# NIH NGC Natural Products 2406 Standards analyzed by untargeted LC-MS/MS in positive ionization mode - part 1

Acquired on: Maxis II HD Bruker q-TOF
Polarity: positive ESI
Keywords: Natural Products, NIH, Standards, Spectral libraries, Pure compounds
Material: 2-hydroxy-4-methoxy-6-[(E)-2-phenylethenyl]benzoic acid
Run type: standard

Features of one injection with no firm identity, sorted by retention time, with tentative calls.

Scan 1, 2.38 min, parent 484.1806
306.1033	8
305.1007	100 C16H17O6+
287.0924	23 C16H15O5+
204.0358	8
203.0323	70 C11H7O4+
202.0232	13
201.0159	9
ID: Tentative composition C22H30NO11+. This ion alone may not settle the call.

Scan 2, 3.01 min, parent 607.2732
373.1950	5
309.0964	48 C15H17O7+
291.0809	5
288.0411	5
260.1274	7
231.1388	5 C15H19O2+
213.1120	6 C11H17O4+
187.0953	12 C9H15O4+
165.0514	7
161.0946	7 C11H13O+
159.1116	4
157.0991	5
148.0505	8
147.0433	100 C9H7O2+
145.0998	19 C11H13+
145.0495	7 C6H9O4+
139.0757	5 C8H11O2+
137.0555	4
135.1149	6
133.1011	12 C10H13+
128.0636	5
122.0620	6
121.0264	5
119.0439	4
117.0705	9 C9H9+
105.0683	10 C8H9+
97.0265	5 C5H5O2+
85.0270	5 C4H5O2+
83.0453	9
71.0506	6 C4H7O+
ID: Tentative composition C31H43O12+.

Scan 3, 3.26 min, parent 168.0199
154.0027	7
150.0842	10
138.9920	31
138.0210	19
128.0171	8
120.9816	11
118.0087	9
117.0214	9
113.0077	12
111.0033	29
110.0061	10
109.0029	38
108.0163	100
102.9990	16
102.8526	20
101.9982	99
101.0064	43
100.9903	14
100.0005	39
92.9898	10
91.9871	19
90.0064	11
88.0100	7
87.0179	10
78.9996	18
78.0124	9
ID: Reads as magnesium adduct ion (MgC5H8N2OS+).

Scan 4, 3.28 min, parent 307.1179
293.0775	10
276.0944	19
275.0905	63 C15H15O5+ (CH4O lost)
257.0806	19 C15H13O4+ (CH6O2 lost)
245.0334	13
243.0618	21
233.0819	40 C13H13O4+ (C3H6O2 lost)
226.0555	6
225.0523	16 C14H9O3+ (C2H10O3 lost)
217.0520	7 C12H9O4+ (C4H10O2 lost)
216.0706	7
215.0687	100 C13H11O3+ (C3H8O3 lost)
209.0275	10
205.0473	7 C11H9O4+
201.0461	11
200.0459	68
197.0618	6 C13H9O2+
191.0632	12
189.0553	6 C11H9O3+
187.9393	5
186.0689	6
176.0465	7
173.0582	15
172.0531	52
169.0648	24 C12H9O+
168.0566	7
162.0116	9
161.0131	9
159.0826	20
144.0572	52
143.0460	5
131.0828	7
129.0437	8
116.0561	15
115.0542	12 C9H7+
108.0152	8
ID: Tentative composition C16H19O6+.
Structure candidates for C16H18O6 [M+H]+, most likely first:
  COc1cc(-c2cc(OC)c(O)c(OC)c2)cc(OC)c1O (0.34)
  COc1cc(-c2cc(O)c(OC)c(OC)c2)cc(O)c1OC (0.21)
  none of these (0.45)
